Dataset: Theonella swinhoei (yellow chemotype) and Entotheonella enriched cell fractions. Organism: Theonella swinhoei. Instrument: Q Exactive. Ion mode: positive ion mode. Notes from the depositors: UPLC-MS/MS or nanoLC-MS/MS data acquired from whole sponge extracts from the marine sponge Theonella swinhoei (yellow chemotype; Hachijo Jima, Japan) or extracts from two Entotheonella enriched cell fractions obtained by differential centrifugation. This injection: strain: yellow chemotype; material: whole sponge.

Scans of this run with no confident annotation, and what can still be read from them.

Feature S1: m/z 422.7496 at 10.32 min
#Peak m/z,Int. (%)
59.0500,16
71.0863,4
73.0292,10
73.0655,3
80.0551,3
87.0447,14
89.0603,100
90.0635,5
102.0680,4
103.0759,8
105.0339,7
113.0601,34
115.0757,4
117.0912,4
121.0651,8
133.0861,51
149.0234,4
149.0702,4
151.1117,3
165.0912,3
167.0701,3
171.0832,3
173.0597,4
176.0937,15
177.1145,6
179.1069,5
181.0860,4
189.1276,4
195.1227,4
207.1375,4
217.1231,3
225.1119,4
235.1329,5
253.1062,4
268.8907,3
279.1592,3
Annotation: Small ions: 113.0601 C6H9O2+, 89.0603 C4H9O2+, 59.0500 C3H7O+. No formula scored well. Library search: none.

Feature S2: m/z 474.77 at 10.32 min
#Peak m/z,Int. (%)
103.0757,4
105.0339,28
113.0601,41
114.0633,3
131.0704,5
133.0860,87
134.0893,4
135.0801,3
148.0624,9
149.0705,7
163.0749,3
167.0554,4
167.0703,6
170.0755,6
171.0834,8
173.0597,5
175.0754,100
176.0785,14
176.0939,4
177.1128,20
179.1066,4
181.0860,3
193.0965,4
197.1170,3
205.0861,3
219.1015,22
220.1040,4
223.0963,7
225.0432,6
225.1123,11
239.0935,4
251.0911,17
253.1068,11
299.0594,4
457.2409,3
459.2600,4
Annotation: Small ions: 148.0624 C6H6N5+, 113.0601 C6H9O2+. No formula scored well. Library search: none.

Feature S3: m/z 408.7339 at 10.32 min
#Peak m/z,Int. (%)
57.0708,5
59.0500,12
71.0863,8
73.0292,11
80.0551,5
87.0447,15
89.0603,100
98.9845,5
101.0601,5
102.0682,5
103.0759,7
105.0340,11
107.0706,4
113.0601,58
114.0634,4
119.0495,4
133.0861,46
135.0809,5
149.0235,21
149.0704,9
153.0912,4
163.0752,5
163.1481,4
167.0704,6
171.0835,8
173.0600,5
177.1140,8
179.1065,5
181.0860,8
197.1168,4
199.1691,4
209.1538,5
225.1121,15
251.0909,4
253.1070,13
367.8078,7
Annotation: Small ions: 113.0601 C6H9O2+, 89.0603 C4H9O2+, 87.0447 C4H7O2+. No formula scored well. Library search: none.

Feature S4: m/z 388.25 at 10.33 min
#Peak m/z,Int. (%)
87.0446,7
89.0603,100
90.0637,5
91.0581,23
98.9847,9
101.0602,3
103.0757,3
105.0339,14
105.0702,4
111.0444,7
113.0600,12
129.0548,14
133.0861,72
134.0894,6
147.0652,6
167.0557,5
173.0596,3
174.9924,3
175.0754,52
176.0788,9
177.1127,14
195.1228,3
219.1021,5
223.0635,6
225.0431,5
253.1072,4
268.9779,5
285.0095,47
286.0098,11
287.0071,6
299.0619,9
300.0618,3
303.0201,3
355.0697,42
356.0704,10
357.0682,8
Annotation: Probably not a sample metabolite as such: magnesium adduct ion, MgC14H37N4O5Na+.

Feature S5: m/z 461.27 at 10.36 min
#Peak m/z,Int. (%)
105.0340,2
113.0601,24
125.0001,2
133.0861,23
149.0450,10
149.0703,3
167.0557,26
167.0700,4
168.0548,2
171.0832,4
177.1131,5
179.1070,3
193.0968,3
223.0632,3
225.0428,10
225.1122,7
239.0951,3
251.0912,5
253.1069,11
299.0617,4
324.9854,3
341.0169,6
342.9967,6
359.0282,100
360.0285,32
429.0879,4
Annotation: Reads as siloxane background ion.

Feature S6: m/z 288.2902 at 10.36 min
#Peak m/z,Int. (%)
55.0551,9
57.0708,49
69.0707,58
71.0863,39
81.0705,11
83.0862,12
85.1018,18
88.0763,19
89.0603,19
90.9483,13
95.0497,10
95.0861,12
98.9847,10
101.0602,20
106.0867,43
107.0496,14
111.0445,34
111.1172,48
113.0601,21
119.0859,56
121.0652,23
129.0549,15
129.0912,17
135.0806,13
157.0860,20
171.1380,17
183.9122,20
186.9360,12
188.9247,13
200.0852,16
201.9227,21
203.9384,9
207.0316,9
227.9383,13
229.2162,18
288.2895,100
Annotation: Small ions: 106.0867 C4H12NO2+, 71.0863 C5H11+, 69.0707 C5H9+. No formula scored well. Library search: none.

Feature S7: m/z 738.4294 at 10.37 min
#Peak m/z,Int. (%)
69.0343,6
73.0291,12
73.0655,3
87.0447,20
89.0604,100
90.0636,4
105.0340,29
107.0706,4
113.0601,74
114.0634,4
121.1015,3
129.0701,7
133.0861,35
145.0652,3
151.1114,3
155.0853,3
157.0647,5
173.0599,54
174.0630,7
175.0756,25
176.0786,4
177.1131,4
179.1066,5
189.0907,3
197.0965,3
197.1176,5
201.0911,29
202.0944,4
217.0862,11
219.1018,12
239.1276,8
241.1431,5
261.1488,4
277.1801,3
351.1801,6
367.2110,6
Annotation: Small ions: 113.0601 C6H9O2+, 89.0604 C4H9O2+, 87.0447 C4H7O2+. No formula scored well. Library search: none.

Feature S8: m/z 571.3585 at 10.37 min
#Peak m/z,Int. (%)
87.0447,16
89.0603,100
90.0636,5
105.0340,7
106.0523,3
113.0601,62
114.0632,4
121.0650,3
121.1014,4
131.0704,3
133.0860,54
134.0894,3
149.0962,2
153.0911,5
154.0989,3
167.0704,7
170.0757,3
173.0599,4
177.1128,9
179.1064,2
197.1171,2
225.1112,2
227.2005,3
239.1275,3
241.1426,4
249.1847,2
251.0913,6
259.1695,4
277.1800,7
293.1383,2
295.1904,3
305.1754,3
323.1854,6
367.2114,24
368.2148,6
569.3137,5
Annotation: Small ions: 113.0601 C6H9O2+, 89.0603 C4H9O2+, 87.0447 C4H7O2+. No formula scored well. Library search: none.

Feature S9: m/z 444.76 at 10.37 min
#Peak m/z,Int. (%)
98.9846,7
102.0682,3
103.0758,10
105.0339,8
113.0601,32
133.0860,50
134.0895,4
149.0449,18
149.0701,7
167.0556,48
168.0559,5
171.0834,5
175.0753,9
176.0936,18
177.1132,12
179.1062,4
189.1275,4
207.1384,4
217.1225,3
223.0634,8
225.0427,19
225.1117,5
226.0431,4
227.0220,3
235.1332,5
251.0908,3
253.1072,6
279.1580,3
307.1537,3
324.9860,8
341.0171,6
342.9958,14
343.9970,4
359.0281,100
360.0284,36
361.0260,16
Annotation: Small ions: 113.0601 C6H9O2+, 103.0758 C5H11O2+. No formula scored well. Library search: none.

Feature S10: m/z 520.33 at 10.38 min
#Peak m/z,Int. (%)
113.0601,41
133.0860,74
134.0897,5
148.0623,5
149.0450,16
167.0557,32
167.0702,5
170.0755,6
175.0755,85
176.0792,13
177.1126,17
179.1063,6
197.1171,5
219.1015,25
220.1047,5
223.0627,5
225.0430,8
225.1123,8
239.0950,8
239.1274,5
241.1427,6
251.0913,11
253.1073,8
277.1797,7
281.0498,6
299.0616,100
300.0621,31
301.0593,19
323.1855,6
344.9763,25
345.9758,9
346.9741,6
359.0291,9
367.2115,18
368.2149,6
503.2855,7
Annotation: Small ions: 149.0450 C5H9O5+, 113.0601 C6H9O2+. No formula scored well. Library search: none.

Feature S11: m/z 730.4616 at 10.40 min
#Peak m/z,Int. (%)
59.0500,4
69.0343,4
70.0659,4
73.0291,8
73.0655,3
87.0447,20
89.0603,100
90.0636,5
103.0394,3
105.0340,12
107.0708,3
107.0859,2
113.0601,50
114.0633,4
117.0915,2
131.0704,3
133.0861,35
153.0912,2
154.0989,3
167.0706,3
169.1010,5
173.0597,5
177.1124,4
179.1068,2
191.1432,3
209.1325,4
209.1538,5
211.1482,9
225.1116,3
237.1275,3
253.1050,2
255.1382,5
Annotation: Small ions: 113.0601 C6H9O2+, 89.0603 C4H9O2+, 87.0447 C4H7O2+. No formula scored well. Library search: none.

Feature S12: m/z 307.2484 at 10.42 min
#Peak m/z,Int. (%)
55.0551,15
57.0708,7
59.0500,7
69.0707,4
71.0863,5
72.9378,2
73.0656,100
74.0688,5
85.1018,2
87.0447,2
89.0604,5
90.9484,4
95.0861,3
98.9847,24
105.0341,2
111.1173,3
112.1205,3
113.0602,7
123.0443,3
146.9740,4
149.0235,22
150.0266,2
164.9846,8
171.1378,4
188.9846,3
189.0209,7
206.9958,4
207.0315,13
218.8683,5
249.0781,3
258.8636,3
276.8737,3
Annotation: Small ions: 73.0656 C4H9O+. No formula scored well. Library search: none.

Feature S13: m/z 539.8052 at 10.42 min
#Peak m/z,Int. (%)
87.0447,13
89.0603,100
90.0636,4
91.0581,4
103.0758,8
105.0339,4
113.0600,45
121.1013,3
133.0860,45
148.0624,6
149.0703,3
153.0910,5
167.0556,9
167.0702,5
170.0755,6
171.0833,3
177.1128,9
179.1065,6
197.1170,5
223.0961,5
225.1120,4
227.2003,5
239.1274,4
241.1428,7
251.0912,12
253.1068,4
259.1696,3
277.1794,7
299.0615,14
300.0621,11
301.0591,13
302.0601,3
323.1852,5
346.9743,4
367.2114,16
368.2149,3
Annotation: Small ions: 113.0600 C6H9O2+, 89.0603 C4H9O2+, 87.0447 C4H7O2+. No formula scored well. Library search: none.

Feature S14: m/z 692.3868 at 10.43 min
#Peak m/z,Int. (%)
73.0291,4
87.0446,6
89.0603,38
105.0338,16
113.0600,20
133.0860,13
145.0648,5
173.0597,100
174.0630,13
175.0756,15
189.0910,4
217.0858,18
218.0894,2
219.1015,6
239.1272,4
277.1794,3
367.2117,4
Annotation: Small ions: 113.0600 C6H9O2+, 89.0603 C4H9O2+, 87.0446 C4H7O2+. No formula scored well. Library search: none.

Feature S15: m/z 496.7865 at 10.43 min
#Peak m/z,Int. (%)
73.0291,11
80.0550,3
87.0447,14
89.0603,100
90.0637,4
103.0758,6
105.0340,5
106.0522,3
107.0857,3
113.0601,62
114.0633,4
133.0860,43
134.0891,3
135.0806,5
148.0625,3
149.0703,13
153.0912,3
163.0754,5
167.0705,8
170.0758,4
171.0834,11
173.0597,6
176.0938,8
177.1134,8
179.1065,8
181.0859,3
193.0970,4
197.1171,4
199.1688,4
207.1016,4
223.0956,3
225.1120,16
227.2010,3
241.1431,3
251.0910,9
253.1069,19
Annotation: Small ions: 113.0601 C6H9O2+, 89.0603 C4H9O2+, 87.0447 C4H7O2+. No formula scored well. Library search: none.

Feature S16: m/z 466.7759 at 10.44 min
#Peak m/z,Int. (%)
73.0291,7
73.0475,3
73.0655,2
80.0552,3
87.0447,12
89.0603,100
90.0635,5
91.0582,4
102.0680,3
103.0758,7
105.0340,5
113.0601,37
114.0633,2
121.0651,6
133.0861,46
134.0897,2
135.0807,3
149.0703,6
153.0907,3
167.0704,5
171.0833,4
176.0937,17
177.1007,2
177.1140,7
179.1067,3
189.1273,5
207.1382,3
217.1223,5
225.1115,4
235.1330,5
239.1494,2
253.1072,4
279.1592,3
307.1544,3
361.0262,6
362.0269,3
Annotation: Small ions: 113.0601 C6H9O2+, 89.0603 C4H9O2+, 87.0447 C4H7O2+. No formula scored well. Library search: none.
